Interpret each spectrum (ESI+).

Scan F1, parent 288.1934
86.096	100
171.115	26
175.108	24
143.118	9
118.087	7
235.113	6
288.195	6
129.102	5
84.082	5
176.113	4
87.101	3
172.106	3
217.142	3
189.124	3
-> Tentatively Ile-Gly-Val, CCC(C)C(N)C(=O)NCC(=O)NC(C(=O)O)C(C)C or a related isomer (C13H25N3O4, [M+H]+). Likely class: Polypeptides. RT = 1.0 min.
Possible structures for C13H25N3O4 [M+H]+ (probability): Ile-Gly-Val, CCC(C)C(N)C(=O)NCC(=O)NC(C(=O)O)C(C)C: 0.53; Leu-Gly-Val, CC(C)CC(N)C(=O)NCC(=O)NC(C(=O)O)C(C)C: 0.06; none of these: 0.41

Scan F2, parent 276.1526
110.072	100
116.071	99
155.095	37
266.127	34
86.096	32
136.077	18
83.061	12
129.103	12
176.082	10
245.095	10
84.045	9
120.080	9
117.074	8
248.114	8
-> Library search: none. Formula: undetermined. Low-mass fragments fit 86.096 C5H12N+, 83.061 C4H7N2+. Commonly read as 86.096 (leucine or isoleucine immonium), though other structures fit. RT = 1.2 min

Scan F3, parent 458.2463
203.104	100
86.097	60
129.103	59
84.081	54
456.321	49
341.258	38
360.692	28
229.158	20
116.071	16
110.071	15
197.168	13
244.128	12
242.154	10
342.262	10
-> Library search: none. Formula: undetermined. Low-mass fragments fit 116.071 C5H10NO2+, 86.097 C5H12N+, 84.081 C5H10N+. Commonly read as 86.097 (leucine or isoleucine immonium), 84.081 (lysine or pipecolate immonium), though other structures fit. RT = 1.2 min

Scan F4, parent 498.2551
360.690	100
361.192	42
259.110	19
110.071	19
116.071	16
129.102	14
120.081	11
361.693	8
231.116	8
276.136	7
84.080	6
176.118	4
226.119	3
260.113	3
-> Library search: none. Formula: undetermined. Low-mass fragments fit 116.071 C5H10NO2+, 84.080 C5H10N+. RT = 1.2 min

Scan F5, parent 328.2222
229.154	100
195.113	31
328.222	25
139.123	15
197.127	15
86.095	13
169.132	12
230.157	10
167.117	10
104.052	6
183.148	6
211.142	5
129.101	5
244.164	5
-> C16H30N3O4+; most likely C16H29N3O4 as [M+H]+. No structure assigned. Likely class: Carboxylic acids and derivatives. RT = 2.3 min.
Possible structures for C16H29N3O4 [M+H]+ (probability): Diprotin B, CC(C)CC(NC(=O)C1CCCN1C(=O)C(N)C(C)C)C(=O)O: 0.30; CCC(C)C(NC(=O)C1CCCN1C(=O)C(N)C(C)C)C(=O)O: 0.30; none of these: 0.40

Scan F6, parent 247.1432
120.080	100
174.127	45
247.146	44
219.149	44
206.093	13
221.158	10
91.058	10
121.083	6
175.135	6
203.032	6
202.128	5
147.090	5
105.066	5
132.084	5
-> Tentative composition C14H19N2O2+. RT = 2.7 min

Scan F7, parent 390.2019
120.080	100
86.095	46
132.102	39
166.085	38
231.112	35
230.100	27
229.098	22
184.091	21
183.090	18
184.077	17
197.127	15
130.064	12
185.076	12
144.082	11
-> Tentative composition C20H28N3O5+. RT = 2.8 min

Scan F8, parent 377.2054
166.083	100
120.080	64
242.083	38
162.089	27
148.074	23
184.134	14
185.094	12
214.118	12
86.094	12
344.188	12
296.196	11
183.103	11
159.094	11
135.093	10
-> Tentative composition C20H29N2O5+. A better scan would help confirm this. RT = 3.7 min

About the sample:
Organism listed for the study: Escherichia coli
MS platform: maXis 4G
Sample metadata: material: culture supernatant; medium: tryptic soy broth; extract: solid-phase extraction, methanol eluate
Study: AMG Bloom Attack
Keywords: bacteria, cultures, bloom
